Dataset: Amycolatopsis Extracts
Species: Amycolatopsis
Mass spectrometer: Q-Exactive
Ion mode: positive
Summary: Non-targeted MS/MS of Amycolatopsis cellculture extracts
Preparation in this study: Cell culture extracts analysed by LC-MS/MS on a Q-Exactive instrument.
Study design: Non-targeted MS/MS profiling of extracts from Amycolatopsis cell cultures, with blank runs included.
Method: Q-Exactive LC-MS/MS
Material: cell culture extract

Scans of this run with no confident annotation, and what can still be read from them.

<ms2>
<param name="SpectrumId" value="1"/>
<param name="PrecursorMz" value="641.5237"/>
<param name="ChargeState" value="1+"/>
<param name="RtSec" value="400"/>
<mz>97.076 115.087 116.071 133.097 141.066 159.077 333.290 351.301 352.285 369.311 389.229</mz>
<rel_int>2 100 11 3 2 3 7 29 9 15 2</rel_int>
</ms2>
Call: Tentative composition C35H69N4O6+. (p = 0.51).
Fragment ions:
- 115.087: C5H11N2O+
- 116.071: C5H10NO2+
- 333.290: C21H37N2O+
- 351.301: C21H39N2O2+
- 352.285: C21H38NO3+
- 369.311: C21H41N2O3+

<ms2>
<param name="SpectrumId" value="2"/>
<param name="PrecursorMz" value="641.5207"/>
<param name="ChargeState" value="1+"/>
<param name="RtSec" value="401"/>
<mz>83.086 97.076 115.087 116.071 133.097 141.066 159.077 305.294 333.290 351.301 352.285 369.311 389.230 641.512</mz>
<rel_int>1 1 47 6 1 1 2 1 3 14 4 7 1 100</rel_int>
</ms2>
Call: Small ions: 116.071 C5H10NO2+, 115.087 C5H11N2O+.

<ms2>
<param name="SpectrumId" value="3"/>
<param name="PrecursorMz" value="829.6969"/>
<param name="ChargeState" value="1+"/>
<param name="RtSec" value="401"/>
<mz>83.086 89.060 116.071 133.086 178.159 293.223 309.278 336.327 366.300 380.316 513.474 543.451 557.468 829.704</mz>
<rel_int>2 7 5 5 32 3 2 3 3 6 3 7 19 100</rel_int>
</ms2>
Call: Small ions: 116.071 C5H10NO2+, 89.060 C4H9O2+, 83.086 C6H11+.

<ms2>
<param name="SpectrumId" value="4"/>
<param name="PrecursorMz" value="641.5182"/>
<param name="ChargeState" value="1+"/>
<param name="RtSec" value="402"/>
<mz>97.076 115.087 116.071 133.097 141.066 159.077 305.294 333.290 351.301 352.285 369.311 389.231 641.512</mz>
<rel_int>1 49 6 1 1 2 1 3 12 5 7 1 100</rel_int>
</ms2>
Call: Small ions: 116.071 C5H10NO2+, 115.087 C5H11N2O+.

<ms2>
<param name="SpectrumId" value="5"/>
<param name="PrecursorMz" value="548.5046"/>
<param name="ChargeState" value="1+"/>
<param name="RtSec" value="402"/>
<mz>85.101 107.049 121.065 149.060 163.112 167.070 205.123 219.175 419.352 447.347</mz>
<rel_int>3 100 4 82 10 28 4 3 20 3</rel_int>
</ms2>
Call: [M+NH4]+ of C35H62O3; a weak lead is Irganox 1076, CCCCCCCCCCCCCCCCCCOC(=O)CCc1cc(C(C)(C)C)c(O)c(C(C)(C)C)c1 or something close to it. (p = 0.68).
Chance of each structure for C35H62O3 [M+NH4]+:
- Irganox 1076, CCCCCCCCCCCCCCCCCCOC(=O)CCc1cc(C(C)(C)C)c(O)c(C(C)(C)C)c1: 0.68
- not listed: 0.32
Fragment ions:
- 107.049: C7H7O+
- 149.060: C9H9O2+
- 163.112: C11H15O+
- 167.070: C9H11O3+
- 205.123: C13H17O2+
- 419.352: C27H47O3+

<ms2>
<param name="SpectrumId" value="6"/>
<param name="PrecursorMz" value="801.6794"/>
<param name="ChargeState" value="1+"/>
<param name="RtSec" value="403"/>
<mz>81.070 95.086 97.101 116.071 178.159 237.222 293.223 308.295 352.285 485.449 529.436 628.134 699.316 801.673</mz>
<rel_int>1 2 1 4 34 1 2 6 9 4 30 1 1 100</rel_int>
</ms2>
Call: Tentative composition C42H93N2O11+. This ion alone may not settle the call. (p = 0.71).
Fragment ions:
- 95.086: C7H11+
- 116.071: C5H10NO2+
- 178.159: C12H20N+
- 293.223: C17H29N2O2+
- 308.295: C20H38NO+
- 352.285: C21H38NO3+
- 801.673: C42H93N2O11+ precursor

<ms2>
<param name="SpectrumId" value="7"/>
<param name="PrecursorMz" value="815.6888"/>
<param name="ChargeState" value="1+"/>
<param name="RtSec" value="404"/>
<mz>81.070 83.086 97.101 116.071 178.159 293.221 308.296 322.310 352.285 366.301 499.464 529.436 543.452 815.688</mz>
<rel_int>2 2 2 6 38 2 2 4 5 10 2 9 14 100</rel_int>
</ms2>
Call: Small ions: 116.071 C5H10NO2+, 83.086 C6H11+.

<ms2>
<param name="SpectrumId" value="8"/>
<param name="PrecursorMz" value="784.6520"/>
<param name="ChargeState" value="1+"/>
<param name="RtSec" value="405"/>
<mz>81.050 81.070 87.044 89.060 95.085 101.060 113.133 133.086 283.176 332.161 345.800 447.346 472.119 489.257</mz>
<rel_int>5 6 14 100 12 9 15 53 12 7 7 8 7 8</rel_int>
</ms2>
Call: Ion C42H90NO11+, likely [M+NH4]+ of C42H86O11; structure open. A better scan would help confirm this. (p = 0.73).
Fragment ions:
- 81.070: C6H9+
- 87.044: C4H7O2+
- 95.085: C7H11+
- 101.060: C5H9O2+
- 113.133: C8H17+
- 283.176: C12H27O7+

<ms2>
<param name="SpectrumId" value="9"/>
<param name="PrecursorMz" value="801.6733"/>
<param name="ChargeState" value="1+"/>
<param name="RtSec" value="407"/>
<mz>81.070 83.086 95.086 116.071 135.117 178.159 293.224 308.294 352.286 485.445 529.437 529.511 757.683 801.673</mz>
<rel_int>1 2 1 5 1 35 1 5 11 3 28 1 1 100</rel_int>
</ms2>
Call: Small ions: 116.071 C5H10NO2+, 83.086 C6H11+.

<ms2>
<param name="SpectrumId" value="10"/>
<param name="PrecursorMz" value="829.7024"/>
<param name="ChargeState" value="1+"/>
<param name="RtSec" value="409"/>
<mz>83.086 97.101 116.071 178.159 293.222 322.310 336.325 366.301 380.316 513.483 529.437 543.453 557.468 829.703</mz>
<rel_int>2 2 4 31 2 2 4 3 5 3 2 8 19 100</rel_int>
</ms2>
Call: Small ions: 116.071 C5H10NO2+, 97.101 C7H13+, 83.086 C6H11+.

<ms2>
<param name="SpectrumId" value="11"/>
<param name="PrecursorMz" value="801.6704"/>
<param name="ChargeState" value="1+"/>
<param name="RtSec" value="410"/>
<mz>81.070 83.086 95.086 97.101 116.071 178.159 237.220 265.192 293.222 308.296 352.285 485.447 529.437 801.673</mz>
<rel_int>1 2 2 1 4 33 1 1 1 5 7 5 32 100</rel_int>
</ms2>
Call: Small ions: 116.071 C5H10NO2+, 83.086 C6H11+.

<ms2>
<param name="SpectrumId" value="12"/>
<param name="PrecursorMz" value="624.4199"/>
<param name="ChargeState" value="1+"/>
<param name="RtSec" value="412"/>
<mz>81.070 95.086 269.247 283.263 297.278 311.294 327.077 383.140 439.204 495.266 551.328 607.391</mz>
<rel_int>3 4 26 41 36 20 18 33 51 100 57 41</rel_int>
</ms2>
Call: Tentative composition C38H59NO4P+. (p = 0.64).
Chance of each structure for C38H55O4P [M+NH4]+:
- CC(C)(C)c1ccc(OP(=O)(Oc2ccc(C(C)(C)C)cc2C(C)(C)C)Oc2ccc(C(C)(C)C)cc2C(C)(C)C)cc1 (in silico): 0.15
- not listed: 0.85
Fragment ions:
- 327.077: C18H16O4P+
- 383.140: C22H24O4P+
- 439.204: C26H32O4P+
- 495.266: C30H40O4P+
- 551.328: C34H48O4P+
- 607.391: C38H56O4P+

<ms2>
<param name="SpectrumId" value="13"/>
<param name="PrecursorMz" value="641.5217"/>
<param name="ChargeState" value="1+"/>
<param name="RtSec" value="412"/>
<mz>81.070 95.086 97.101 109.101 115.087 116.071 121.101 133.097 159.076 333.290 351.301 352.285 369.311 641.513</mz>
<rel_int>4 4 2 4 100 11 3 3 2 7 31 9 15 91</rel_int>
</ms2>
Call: Small ions: 116.071 C5H10NO2+, 115.087 C5H11N2O+.

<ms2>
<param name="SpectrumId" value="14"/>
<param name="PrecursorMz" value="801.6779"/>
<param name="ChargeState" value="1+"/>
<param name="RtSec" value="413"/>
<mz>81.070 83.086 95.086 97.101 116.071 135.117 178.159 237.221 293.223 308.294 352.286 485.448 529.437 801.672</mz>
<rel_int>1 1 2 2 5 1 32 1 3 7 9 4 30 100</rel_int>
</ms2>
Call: Small ions: 116.071 C5H10NO2+, 97.101 C7H13+, 95.086 C7H11+.

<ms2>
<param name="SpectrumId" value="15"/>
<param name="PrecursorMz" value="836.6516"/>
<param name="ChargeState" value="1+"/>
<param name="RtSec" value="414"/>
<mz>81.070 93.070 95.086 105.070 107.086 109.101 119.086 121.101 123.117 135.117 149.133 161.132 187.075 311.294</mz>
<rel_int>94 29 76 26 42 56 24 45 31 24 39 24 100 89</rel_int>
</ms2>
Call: Small ions: 161.132 C12H17+, 149.133 C11H17+, 135.117 C10H15+, 123.117 C9H15+, 121.101 C9H13+, 119.086 C9H11+, 109.101 C8H13+, 107.086 C8H11+, 105.070 C8H9+, 95.086 C7H11+, 93.070 C7H9+, 81.070 C6H9+.
